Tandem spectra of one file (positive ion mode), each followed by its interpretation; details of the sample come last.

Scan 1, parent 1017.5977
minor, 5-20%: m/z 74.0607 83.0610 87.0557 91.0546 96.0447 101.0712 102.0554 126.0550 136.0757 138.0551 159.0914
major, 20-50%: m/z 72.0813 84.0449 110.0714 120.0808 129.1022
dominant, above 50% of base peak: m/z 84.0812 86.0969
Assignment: Fragments with one fitting formula: 159.0914 C10H11N2+, 120.0808 C8H10N+, 110.0714 C5H8N3+, 102.0554 C4H8NO2+, 101.0712 C4H9N2O+, 96.0447 C5H6NO+, 91.0546 C7H7+, 87.0557 C3H7N2O+, 86.0969 C5H12N+, 84.0812 C5H10N+, 84.0449 C4H6NO+, 83.0610 C4H7N2+, 74.0607 C3H8NO+, 72.0813 C4H10N+. Commonly read as 120.0808 (phenylalanine immonium), 110.0714 (histidine immonium), 84.0812 (lysine or pipecolate immonium), though other structures fit. Formula: undetermined. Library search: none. It comes off at 6.0 min.

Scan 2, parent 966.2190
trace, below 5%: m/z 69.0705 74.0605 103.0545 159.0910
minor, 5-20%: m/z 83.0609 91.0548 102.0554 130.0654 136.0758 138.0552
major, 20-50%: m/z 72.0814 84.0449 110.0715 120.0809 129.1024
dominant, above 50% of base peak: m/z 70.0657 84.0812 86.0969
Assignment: Fragments with one fitting formula: 130.0654 C9H8N+, 120.0809 C8H10N+, 110.0715 C5H8N3+, 102.0554 C4H8NO2+, 91.0548 C7H7+, 86.0969 C5H12N+, 84.0812 C5H10N+, 84.0449 C4H6NO+, 83.0609 C4H7N2+, 72.0814 C4H10N+, 70.0657 C4H8N+. Commonly read as 120.0809 (phenylalanine immonium), 110.0715 (histidine immonium), 86.0969 (leucine or isoleucine immonium), though other structures fit. Formula: undetermined. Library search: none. It comes off at 6.1 min.

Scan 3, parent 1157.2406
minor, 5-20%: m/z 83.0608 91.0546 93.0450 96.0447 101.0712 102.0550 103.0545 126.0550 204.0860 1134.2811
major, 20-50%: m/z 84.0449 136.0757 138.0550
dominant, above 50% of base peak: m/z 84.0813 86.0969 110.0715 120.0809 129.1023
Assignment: Fragments with one fitting formula: 120.0809 C8H10N+, 110.0715 C5H8N3+, 103.0545 C8H7+, 102.0550 C4H8NO2+, 101.0712 C4H9N2O+, 96.0447 C5H6NO+, 93.0450 C5H5N2+, 91.0546 C7H7+, 86.0969 C5H12N+, 84.0813 C5H10N+, 84.0449 C4H6NO+, 83.0608 C4H7N2+. Commonly read as 120.0809 (phenylalanine immonium), 110.0715 (histidine immonium), 86.0969 (leucine or isoleucine immonium), though other structures fit. Formula: undetermined. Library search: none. It comes off at 6.0 min.

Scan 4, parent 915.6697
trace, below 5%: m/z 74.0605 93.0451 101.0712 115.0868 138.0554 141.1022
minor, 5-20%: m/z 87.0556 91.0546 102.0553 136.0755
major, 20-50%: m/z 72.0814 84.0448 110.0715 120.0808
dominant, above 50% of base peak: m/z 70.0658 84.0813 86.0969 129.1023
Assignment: Fragments with one fitting formula: 120.0808 C8H10N+, 110.0715 C5H8N3+, 102.0553 C4H8NO2+, 91.0546 C7H7+, 87.0556 C3H7N2O+, 86.0969 C5H12N+, 84.0813 C5H10N+, 84.0448 C4H6NO+, 72.0814 C4H10N+, 70.0658 C4H8N+. Commonly read as 120.0808 (phenylalanine immonium), 110.0715 (histidine immonium), 86.0969 (leucine or isoleucine immonium), though other structures fit. Formula: undetermined. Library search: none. It comes off at 6.1 min.

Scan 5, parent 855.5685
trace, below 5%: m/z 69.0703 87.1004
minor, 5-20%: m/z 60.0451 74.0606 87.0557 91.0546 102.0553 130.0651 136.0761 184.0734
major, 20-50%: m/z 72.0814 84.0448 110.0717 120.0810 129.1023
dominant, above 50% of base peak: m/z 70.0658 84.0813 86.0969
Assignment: Fragments with one fitting formula: 136.0761 C8H10NO+, 130.0651 C9H8N+, 120.0810 C8H10N+, 102.0553 C4H8NO2+, 91.0546 C7H7+, 87.0557 C3H7N2O+, 86.0969 C5H12N+, 84.0813 C5H10N+, 84.0448 C4H6NO+, 74.0606 C3H8NO+, 72.0814 C4H10N+, 70.0658 C4H8N+, 60.0451 C2H6NO+. Commonly read as 136.0761 (tyrosine immonium), 120.0810 (phenylalanine immonium), 84.0813 (lysine or pipecolate immonium), though other structures fit. Formula: undetermined. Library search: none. It comes off at 6.0 min.

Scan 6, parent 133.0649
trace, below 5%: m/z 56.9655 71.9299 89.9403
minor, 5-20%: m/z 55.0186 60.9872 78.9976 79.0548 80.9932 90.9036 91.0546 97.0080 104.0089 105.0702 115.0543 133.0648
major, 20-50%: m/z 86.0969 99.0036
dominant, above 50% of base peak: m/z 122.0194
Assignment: Losses from the precursor: CO to 105.0702. Fragments with one fitting formula: 115.0543 C9H7+, 105.0702 C8H9+, 91.0546 C7H7+, 86.0969 C5H12N+, 79.0548 C6H7+, 55.0186 C3H3O+. Commonly read as 86.0969 (leucine or isoleucine immonium), though other structures fit. Formula: undetermined. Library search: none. It comes off at 1.5 min.

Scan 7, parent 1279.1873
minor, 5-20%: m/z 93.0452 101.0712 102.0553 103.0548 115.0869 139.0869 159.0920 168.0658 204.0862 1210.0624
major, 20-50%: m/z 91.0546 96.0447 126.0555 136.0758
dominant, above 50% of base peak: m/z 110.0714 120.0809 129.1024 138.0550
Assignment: Fragments with one fitting formula: 159.0920 C10H11N2+, 139.0869 C7H11N2O+, 126.0555 C6H8NO2+, 120.0809 C8H10N+, 115.0869 C5H11N2O+, 110.0714 C5H8N3+, 103.0548 C8H7+, 102.0553 C4H8NO2+, 101.0712 C4H9N2O+, 96.0447 C5H6NO+, 93.0452 C5H5N2+, 91.0546 C7H7+. Commonly read as 120.0809 (phenylalanine immonium), 110.0714 (histidine immonium), 91.0546 (benzyl or tropylium), though other structures fit. Formula: undetermined. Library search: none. It comes off at 6.0 min.

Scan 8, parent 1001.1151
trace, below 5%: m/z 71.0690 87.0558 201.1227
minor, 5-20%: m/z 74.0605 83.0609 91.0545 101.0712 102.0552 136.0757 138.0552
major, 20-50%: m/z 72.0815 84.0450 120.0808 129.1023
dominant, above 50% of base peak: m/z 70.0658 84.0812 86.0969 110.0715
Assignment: Fragments with one fitting formula: 120.0808 C8H10N+, 110.0715 C5H8N3+, 102.0552 C4H8NO2+, 101.0712 C4H9N2O+, 91.0545 C7H7+, 86.0969 C5H12N+, 84.0812 C5H10N+, 84.0450 C4H6NO+, 83.0609 C4H7N2+, 74.0605 C3H8NO+, 72.0815 C4H10N+, 70.0658 C4H8N+. Commonly read as 120.0808 (phenylalanine immonium), 110.0715 (histidine immonium), 86.0969 (leucine or isoleucine immonium), though other structures fit. Formula: undetermined. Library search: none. It comes off at 6.2 min.

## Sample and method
Mass spectrometer: Q Exactive
Method: C8 column, positive mode, Q Exactive
Run type: blank
Title: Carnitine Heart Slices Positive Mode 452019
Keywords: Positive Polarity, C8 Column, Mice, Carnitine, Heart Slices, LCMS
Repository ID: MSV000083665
